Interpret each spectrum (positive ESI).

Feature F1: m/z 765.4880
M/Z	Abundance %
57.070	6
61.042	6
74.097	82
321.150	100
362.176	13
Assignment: Fragments with one fitting formula: 74.097 C4H12N+, 57.070 C4H9+. Retention 13.9 min.

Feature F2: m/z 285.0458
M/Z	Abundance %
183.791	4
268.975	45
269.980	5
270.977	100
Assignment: Reads as inorganic or metal-containing ion. Retention 14.8 min.

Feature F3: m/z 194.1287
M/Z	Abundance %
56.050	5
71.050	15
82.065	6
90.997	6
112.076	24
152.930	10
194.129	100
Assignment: Likely formula C10H15N3O ([M+H]+, ion C10H16N3O+). Retention 15.3 min.
Annotated peaks: m/z 56.050 C3H6N+; m/z 71.050 C4H7O+; m/z 82.065 C5H8N+; m/z 112.076 C6H10NO+; m/z 194.129 C10H16N3O+ (precursor)

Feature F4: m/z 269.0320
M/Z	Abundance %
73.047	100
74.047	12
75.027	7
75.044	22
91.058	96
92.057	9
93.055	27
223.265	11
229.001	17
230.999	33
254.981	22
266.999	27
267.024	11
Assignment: Fragments with one fitting formula: 93.055 C3H9O3+, 75.044 C3H7O2+. Retention 16.0 min.

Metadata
Source given for the study: environmental samples
Mass spectrometer: Q Exactive HF
Preparation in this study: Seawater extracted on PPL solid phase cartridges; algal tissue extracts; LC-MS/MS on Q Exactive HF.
Run details: extract: PPL solid phase extraction; setting: kelp forest site 1; material: seawater dissolved organic matter; water position: Mid_water
Study: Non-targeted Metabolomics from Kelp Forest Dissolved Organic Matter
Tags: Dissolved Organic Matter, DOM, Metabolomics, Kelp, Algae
